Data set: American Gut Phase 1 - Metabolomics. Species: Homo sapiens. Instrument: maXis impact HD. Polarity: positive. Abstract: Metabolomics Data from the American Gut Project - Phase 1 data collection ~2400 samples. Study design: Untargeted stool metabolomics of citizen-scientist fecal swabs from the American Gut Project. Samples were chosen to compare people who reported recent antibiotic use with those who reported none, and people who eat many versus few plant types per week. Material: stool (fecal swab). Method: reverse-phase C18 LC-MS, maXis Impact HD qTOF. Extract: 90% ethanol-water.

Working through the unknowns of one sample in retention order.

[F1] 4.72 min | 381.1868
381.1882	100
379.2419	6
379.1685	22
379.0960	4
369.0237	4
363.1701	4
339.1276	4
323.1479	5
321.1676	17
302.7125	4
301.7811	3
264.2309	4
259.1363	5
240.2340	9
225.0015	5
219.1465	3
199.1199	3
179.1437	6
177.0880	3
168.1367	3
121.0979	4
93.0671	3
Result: Tentative composition C18H30NaO7+. A better scan would help confirm this.

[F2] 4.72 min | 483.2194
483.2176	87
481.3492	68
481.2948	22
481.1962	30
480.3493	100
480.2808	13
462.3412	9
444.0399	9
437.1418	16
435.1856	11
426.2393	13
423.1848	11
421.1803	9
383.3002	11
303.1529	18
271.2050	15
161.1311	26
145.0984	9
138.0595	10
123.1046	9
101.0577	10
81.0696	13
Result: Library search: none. Formula: undetermined. Fragments with one fitting formula: 81.0696 C6H9+.

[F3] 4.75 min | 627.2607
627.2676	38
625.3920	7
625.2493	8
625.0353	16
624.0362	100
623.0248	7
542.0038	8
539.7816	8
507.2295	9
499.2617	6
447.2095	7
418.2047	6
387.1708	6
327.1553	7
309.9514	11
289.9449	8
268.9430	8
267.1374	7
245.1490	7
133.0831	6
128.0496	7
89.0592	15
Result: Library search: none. Formula: undetermined. Fragments with one fitting formula: 128.0496 C9H6N+, 89.0592 C4H9O2+. Possible markers: 89.0592 (polyethylene glycol unit).

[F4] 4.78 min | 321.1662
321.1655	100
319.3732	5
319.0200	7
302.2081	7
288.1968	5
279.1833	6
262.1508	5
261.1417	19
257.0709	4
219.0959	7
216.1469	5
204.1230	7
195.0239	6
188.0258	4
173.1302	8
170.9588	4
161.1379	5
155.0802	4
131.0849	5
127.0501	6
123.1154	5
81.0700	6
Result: Ion formula C16H26NaO5+; adduct and structure open. This ion alone may not settle the call.

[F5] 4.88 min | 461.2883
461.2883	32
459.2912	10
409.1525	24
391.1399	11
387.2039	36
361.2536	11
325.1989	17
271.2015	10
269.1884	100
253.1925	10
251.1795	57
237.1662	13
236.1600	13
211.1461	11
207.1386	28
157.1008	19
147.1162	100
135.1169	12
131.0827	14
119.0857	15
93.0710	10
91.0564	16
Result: Tentative composition C27H41O6+. Confidence 0.58.
Structure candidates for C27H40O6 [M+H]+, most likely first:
- C=C1COC2(OC3CC4C5CC=C6CC(O)CC(O)C6(C)C5CCC4(C)C3C2C)C(O)C1O, p=0.10
- other, p=0.90
Peak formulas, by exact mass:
- m/z 119.0857 C9H11+
- m/z 135.1169 C10H15+
- m/z 147.1162 C11H15+
- m/z 157.1008 C12H13+
- m/z 207.1386 C13H19O2+
- m/z 251.1795 C19H23+
- m/z 269.1884 C19H25O+
- m/z 325.1989 C18H29O5+
- m/z 361.2536 C26H33O+
- m/z 461.2883 C27H41O6+ precursor

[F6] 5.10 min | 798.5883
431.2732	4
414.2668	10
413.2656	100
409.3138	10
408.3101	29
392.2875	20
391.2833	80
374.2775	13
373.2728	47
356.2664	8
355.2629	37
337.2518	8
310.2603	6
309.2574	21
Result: Ion formula C48H80NO8+; adduct and structure open. This ion alone may not settle the call. Confidence 0.94.
Peak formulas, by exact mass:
- m/z 309.2574 C23H33+
- m/z 337.2518 C24H33O+
- m/z 355.2629 C24H35O2+
- m/z 373.2728 C24H37O3+
- m/z 391.2833 C24H39O4+
- m/z 408.3101 C24H42NO4+
- m/z 431.2732 C33H35+

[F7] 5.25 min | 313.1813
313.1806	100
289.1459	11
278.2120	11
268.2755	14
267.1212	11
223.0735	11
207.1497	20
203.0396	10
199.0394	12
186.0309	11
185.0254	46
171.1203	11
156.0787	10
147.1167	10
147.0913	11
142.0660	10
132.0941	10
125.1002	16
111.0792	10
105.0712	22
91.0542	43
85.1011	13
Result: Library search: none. Formula: undetermined. Fragments with one fitting formula: 147.1167 C11H15+, 91.0542 C7H7+, 85.1011 C6H13+. Possible markers: 91.0542 (benzyl or tropylium).

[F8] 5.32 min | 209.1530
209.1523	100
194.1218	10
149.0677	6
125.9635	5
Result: Tentative composition C13H21O2+.

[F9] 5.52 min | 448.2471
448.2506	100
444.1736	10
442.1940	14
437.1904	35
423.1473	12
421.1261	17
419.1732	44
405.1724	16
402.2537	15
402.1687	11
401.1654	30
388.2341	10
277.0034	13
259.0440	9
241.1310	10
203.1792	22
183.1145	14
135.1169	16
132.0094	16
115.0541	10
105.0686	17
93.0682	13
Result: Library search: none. Formula: undetermined. Fragments with one fitting formula: 135.1169 C10H15+, 115.0541 C9H7+.

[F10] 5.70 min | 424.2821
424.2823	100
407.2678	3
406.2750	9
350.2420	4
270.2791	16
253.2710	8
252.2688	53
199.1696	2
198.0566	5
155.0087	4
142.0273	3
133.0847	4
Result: A weak lead: LPE O-15:1, C20H42NO6P, [M+H]+. A better scan would help confirm this. Confidence 0.69.
Peak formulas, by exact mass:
- m/z 199.1696 C12H23O2+
- m/z 252.2688 C17H34N+
- m/z 270.2791 C17H36NO+
- m/z 424.2823 C20H43NO6P+ precursor

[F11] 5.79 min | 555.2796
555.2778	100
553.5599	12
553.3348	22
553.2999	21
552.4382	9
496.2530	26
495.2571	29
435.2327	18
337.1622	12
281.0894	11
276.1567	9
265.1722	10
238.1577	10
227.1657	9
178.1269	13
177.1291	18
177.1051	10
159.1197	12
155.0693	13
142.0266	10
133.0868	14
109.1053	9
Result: Tentative composition C29H39N4O7+. The call may need more than this one scan.

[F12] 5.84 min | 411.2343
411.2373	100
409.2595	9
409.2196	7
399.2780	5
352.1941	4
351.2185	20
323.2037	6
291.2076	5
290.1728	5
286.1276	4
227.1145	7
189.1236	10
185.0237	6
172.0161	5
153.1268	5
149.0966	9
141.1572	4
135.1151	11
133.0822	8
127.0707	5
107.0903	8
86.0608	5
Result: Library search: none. Formula: undetermined. Fragments with one fitting formula: 149.0966 C10H13O+, 86.0608 C4H8NO+.

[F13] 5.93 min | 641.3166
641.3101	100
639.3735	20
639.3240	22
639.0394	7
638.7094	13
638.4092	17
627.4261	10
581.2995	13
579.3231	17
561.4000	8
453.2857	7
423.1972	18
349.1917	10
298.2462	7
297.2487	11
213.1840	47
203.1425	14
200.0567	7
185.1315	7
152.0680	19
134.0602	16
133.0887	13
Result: Tentative composition C30H50NaO13+. A better scan would help confirm this.

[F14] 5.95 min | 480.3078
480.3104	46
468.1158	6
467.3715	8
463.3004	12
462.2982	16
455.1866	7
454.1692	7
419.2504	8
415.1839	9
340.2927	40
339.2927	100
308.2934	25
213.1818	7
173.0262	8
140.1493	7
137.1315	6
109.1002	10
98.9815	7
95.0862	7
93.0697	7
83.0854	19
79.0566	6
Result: Ion formula C23H47NO7P+; adduct and structure open.

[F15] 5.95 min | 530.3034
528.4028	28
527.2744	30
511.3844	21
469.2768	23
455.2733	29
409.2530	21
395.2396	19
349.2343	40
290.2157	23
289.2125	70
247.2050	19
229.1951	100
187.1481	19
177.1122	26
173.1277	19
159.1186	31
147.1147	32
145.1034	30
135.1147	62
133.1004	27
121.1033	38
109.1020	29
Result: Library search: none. Formula: undetermined. Losses from the precursor: C2H5NO2 to 455.2733. Fragments with one fitting formula: 133.1004 C10H13+, 109.1020 C8H13+.

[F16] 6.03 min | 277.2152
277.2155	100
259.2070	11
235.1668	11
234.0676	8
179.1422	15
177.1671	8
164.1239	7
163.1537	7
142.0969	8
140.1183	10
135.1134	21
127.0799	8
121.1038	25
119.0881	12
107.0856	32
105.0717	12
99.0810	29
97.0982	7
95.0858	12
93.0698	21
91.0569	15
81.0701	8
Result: Ion formula C18H29O2+; adduct and structure open.

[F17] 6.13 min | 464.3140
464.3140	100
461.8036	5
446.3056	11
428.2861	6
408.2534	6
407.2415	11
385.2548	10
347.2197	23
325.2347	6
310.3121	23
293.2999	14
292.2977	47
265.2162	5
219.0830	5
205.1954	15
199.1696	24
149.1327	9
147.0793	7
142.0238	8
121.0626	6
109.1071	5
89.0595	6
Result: Tentative composition C23H47NO6P+.

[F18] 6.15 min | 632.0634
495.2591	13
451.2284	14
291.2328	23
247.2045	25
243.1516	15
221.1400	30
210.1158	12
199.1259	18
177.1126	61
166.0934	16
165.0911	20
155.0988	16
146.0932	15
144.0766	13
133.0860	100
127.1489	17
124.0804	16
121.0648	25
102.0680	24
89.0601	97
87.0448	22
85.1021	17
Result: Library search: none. Formula: undetermined. Fragments with one fitting formula: 127.1489 C9H19+, 89.0601 C4H9O2+, 87.0448 C4H7O2+, 85.1021 C6H13+. Possible markers: 89.0601 (polyethylene glycol unit).

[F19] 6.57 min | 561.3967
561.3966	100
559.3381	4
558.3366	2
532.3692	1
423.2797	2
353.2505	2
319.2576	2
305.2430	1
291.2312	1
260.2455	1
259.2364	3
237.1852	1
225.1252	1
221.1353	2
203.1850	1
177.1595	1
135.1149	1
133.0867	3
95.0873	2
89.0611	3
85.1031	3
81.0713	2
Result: Tentative composition C28H58NaO9+. A better scan would help confirm this.

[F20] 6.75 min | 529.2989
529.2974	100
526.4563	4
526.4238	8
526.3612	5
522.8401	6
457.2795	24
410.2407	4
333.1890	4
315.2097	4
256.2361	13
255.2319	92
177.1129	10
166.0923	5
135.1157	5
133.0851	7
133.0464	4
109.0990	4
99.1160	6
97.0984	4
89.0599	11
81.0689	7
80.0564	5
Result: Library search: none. Formula: undetermined. Fragments with one fitting formula: 99.1160 C7H15+, 89.0599 C4H9O2+, 81.0689 C6H9+.

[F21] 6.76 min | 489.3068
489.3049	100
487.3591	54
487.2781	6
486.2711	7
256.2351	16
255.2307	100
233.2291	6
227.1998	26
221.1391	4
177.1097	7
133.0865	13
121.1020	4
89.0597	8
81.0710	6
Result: Tentative composition C25H45O9+. The call may need more than this one scan. Confidence 0.64.
Peak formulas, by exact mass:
- m/z 89.0597 C4H9O2+
- m/z 121.1020 C9H13+
- m/z 133.0865 C6H13O3+
- m/z 221.1391 C10H21O5+
- m/z 227.1998 C14H27O2+
- m/z 255.2307 C16H31O2+
- m/z 489.3049 C25H45O9+ precursor

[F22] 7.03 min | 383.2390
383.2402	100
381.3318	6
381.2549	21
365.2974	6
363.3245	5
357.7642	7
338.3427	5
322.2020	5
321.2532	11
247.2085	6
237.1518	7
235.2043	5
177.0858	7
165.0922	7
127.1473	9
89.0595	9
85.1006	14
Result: Tentative composition C19H36NaO6+. This ion alone may not settle the call.
